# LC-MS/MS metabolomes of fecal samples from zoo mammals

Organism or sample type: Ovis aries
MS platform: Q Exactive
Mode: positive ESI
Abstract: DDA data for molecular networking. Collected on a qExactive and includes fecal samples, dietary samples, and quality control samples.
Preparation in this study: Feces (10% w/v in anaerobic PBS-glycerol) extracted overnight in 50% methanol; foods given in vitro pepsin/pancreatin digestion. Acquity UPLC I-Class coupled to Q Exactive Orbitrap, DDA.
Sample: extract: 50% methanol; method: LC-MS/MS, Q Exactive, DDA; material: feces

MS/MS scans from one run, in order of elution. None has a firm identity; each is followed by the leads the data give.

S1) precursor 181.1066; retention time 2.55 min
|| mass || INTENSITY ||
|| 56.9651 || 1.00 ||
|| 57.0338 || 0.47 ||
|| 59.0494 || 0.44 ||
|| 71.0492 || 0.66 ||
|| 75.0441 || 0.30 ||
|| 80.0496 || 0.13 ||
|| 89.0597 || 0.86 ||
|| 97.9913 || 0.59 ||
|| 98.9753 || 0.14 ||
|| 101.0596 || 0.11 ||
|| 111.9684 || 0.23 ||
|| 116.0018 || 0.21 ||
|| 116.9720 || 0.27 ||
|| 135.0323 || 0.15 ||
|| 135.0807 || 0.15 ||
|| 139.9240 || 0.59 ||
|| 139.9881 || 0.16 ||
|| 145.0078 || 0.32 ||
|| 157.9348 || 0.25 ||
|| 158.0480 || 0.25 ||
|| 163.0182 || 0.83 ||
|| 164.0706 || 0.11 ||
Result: Likely formula C7H16O5 ([M+H]+, ion C7H17O5+). Some main peaks are unassigned, so the spectrum may be mixed.

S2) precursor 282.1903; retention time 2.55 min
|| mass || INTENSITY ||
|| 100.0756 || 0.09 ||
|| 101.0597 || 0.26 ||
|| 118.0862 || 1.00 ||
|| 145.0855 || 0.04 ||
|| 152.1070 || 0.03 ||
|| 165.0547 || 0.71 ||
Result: Ion formula probably C12H28NO6+. A better scan would help confirm this.

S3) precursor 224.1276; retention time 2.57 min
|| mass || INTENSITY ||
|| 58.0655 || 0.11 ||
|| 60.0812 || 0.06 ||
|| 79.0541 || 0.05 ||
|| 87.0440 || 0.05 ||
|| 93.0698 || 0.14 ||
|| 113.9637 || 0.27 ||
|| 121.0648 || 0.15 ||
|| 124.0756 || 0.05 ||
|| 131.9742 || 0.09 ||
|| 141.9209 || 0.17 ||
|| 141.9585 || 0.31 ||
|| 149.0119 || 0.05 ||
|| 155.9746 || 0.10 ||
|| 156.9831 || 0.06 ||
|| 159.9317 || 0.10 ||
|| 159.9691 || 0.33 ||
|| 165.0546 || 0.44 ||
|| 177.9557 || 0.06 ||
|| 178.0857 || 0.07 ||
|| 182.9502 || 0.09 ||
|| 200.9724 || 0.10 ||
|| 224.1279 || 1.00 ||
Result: Composition C12H18NO3+; not identified further. A better scan would help confirm this.

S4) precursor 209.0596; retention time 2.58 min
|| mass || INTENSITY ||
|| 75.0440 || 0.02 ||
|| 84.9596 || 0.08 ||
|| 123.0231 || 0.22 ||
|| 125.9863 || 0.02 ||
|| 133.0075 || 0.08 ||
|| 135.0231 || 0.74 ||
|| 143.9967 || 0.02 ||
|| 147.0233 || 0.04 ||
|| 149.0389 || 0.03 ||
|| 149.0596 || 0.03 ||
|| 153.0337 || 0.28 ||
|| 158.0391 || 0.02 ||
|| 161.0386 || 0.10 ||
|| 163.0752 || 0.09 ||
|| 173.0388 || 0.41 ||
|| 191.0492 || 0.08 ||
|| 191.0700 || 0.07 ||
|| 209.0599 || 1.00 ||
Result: Formula candidates: C14H9O2+ 0.71. Neutral losses: H2O to 191.0492, 2 H2O to 173.0388.

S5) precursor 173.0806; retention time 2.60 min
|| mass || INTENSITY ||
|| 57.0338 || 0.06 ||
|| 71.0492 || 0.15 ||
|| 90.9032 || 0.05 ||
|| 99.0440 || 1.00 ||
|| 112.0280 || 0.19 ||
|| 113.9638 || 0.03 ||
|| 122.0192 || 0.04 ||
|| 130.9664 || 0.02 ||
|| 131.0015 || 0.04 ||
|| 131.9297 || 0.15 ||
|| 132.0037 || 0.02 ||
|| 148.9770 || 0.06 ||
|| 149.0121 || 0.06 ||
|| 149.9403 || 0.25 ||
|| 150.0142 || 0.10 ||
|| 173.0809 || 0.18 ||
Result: Ion formula probably C8H13O4+. This spectrum alone may not be enough to confirm it.
Possible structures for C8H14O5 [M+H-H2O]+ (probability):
2,3-dihydroxypropyl 5-oxopentanoate, O=CCCCC(=O)OCC(O)CO: 0.14
something else: 0.86

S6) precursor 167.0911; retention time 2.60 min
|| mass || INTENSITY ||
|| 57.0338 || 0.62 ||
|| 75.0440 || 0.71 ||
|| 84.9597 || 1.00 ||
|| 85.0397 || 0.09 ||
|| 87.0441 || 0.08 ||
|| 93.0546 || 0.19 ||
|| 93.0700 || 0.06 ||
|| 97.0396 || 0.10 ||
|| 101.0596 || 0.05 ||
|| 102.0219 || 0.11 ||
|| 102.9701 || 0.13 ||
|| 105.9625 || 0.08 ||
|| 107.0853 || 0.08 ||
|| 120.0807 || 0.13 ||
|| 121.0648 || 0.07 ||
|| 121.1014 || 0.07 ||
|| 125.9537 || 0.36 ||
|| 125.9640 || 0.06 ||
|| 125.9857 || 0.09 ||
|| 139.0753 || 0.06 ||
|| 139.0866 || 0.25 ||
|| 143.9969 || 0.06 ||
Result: Fragments with one fitting formula: 139.0866 C7H11N2O+, 121.1014 C9H13+, 101.0596 C5H9O2+, 97.0396 C4H5N2O+, 93.0546 C3H9O3+, 85.0397 C3H5N2O+, 75.0440 C3H7O2+.

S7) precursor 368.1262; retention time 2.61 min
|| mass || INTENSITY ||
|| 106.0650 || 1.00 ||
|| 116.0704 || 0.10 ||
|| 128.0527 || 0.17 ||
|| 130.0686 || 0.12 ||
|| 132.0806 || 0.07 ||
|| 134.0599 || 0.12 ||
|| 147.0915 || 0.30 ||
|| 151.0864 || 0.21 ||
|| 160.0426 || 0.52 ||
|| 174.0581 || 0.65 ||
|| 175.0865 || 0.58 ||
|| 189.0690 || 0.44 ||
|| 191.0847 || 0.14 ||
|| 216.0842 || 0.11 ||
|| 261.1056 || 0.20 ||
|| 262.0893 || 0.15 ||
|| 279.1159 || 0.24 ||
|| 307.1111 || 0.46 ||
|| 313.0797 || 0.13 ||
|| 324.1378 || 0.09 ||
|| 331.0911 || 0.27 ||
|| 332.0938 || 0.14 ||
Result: [M+H]+ of C16H21N3O5S; a weak lead is CC1(C)SC(C(NC(=O)C(N)c2ccccc2)C(=O)O)NC1C(=O)O or something close to it. Class: Carboxylic acids and derivatives.
Possible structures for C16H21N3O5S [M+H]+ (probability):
CC1(C)SC(C(NC(=O)C(N)c2ccccc2)C(=O)O)NC1C(=O)O: 0.60
something else: 0.40

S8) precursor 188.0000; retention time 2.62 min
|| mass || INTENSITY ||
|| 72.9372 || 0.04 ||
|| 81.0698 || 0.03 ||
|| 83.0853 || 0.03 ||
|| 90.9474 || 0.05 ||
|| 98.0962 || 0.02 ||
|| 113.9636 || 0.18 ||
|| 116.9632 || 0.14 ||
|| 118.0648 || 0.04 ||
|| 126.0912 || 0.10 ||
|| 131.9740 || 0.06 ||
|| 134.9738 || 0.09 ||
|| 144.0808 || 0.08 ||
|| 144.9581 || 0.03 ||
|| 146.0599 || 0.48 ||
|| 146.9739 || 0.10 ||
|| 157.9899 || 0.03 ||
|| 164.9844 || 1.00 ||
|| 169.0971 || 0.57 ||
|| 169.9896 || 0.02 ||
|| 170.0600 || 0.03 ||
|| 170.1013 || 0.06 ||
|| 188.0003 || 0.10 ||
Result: Likely inorganic or metal-containing ion.

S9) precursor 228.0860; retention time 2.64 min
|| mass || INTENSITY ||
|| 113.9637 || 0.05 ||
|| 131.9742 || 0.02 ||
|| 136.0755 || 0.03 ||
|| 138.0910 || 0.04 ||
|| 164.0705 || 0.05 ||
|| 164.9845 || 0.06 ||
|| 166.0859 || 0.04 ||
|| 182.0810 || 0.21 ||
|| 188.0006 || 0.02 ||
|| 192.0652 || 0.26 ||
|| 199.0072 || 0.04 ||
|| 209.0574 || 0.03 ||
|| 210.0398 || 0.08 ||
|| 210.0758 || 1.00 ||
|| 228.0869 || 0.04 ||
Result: Likely formula C10H13NO5 ([M+H]+, ion C10H14NO5+).

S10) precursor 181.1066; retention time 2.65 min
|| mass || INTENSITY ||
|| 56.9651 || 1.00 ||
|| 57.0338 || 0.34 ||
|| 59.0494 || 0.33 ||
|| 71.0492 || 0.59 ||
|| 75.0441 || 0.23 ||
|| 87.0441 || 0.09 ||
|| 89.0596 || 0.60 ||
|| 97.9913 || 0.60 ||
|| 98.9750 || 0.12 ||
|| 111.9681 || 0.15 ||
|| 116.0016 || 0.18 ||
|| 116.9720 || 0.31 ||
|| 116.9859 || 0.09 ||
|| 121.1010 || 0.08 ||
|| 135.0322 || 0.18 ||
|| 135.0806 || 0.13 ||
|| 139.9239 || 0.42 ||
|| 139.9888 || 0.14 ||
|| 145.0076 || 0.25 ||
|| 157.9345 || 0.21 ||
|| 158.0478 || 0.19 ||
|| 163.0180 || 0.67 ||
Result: Likely formula C7H16O5 ([M+H]+, ion C7H17O5+). Some main peaks are unassigned, so the spectrum may be mixed.

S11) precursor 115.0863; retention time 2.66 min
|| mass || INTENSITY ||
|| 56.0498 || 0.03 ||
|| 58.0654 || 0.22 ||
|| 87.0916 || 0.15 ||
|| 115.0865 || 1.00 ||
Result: [M+H]+ of C5H10N2O; best candidate, uncertain: 1,3-Dimethyl-2-imidazolidinone, CN1CCN(C)C1=O.
Possible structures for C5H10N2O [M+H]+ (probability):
1,3-Dimethyl-2-imidazolidinone, CN1CCN(C)C1=O: 0.68
1-methylpiperazin-2-one, CN1CCNCC1=O: 0.07
something else: 0.25

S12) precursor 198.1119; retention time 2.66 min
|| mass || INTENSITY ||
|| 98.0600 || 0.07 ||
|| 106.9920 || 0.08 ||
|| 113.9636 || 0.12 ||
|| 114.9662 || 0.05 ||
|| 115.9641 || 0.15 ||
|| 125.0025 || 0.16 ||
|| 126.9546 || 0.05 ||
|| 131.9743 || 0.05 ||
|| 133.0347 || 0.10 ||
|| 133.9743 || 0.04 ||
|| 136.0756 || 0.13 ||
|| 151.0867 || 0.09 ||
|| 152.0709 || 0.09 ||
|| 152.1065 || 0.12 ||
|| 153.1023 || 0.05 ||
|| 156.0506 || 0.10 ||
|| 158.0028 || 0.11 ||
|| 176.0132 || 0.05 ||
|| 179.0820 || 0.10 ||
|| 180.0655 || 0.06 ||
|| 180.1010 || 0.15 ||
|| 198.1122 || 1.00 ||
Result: Composition C10H16NO3+; not identified further. A better scan would help confirm this.

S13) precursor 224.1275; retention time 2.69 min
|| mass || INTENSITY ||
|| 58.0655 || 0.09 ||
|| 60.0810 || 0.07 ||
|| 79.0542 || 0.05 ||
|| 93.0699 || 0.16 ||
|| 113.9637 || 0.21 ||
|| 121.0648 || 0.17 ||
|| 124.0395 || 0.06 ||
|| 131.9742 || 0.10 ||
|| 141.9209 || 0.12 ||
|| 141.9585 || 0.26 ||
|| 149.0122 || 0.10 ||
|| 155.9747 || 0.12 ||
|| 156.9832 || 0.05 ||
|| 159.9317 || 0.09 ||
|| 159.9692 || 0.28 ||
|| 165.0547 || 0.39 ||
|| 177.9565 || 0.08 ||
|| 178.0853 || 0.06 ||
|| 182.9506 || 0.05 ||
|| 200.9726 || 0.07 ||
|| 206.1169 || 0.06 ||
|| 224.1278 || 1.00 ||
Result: Composition C12H18NO3+; not identified further. A better scan would help confirm this.

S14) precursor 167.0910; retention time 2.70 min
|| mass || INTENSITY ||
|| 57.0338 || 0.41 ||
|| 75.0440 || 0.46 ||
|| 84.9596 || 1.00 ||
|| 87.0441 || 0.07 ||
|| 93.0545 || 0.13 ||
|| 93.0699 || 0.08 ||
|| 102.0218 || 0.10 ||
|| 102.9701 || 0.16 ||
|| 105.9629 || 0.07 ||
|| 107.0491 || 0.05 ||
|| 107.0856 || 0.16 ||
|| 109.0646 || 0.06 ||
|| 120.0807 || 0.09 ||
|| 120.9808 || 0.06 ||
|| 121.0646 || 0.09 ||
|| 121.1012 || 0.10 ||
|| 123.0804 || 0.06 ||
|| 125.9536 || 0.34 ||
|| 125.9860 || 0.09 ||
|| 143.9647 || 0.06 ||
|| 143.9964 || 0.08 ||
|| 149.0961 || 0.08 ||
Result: Likely formula C6H14O5 ([M+H]+, ion C6H15O5+). Some main peaks are unassigned, so the spectrum may be mixed.

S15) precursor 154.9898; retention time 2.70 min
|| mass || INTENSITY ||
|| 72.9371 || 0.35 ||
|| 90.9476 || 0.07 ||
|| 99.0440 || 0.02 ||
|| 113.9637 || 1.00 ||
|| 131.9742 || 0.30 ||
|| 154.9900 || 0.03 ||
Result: Likely inorganic or metal-containing ion.

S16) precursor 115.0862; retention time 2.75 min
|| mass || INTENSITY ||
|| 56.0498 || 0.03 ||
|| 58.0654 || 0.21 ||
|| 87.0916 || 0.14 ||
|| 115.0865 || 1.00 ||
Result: [M+H]+ of C5H10N2O; best candidate, uncertain: 1,3-Dimethyl-2-imidazolidinone, CN1CCN(C)C1=O.
Possible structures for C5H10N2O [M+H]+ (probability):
1,3-Dimethyl-2-imidazolidinone, CN1CCN(C)C1=O: 0.68
1-methylpiperazin-2-one, CN1CCNCC1=O: 0.07
something else: 0.25

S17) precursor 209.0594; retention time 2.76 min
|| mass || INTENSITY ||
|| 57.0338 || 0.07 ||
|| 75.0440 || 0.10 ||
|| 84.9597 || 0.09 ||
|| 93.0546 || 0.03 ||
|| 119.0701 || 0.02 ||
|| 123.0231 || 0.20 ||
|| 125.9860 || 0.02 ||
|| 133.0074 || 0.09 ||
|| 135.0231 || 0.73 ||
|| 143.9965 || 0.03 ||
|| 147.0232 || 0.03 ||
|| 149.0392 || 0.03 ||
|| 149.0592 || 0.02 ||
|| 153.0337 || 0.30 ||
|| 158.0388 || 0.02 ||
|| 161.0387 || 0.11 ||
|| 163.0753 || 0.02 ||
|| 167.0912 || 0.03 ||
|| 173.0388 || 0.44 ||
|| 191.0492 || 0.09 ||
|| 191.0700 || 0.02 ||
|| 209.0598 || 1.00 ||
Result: Ion formula probably C14H9O2+. A better scan would help confirm this.

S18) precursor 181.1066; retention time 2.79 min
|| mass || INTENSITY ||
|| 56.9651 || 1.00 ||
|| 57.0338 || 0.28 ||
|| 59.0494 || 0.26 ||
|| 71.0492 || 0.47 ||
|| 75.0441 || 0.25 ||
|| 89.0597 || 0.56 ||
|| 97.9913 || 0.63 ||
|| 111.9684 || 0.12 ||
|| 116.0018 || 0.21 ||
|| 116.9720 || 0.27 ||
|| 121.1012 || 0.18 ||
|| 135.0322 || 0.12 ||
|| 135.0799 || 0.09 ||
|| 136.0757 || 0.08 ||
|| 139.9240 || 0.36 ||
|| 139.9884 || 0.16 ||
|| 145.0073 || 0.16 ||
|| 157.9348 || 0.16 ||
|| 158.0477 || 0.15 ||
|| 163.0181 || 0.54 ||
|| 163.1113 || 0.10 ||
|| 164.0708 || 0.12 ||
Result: Likely formula C7H16O5 ([M+H]+, ion C7H17O5+). Some main peaks are unassigned, so the spectrum may be mixed.

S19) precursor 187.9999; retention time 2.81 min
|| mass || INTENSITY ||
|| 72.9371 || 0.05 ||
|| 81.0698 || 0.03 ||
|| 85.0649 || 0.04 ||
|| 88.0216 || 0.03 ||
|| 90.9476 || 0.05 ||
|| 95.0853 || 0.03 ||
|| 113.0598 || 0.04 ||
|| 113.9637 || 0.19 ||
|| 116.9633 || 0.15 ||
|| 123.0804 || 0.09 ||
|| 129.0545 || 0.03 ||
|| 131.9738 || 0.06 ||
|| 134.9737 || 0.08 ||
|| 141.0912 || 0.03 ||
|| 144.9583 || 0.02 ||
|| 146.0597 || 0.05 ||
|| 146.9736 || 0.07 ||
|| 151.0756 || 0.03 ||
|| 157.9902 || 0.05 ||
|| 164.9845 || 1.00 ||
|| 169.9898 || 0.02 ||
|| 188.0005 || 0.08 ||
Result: Likely inorganic or metal-containing ion.

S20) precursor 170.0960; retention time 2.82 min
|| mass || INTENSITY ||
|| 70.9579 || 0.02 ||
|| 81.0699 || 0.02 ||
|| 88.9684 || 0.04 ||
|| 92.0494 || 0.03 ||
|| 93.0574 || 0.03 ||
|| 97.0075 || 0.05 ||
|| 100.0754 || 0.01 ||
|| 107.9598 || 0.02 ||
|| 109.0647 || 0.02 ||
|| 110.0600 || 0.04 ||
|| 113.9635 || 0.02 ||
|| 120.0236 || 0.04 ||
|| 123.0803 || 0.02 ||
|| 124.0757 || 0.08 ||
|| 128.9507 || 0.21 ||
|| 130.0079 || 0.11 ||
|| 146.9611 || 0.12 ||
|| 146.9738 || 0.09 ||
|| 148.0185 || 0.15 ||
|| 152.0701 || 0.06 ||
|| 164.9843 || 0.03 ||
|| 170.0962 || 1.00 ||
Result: Ion formula probably C12H12N+.

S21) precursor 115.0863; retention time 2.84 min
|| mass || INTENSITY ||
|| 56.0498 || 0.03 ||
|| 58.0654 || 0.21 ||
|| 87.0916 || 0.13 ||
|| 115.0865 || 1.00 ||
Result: [M+H]+ of C5H10N2O; best candidate, uncertain: 1,3-Dimethyl-2-imidazolidinone, CN1CCN(C)C1=O.
Possible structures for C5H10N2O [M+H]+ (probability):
1,3-Dimethyl-2-imidazolidinone, CN1CCN(C)C1=O: 0.68
1-methylpiperazin-2-one, CN1CCNCC1=O: 0.07
something else: 0.25

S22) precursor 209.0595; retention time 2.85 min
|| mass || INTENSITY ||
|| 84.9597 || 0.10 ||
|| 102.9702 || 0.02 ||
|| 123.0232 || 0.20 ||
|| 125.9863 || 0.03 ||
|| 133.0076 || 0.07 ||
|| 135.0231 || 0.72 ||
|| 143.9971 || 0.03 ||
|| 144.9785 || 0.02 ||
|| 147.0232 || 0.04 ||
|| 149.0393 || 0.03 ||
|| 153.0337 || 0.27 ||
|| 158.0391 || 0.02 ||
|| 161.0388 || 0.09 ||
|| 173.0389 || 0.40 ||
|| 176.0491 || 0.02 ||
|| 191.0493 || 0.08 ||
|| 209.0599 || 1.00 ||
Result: Formula candidates: C14H9O2+ 0.77. Neutral losses: H2O to 191.0493, 2 H2O to 173.0389.
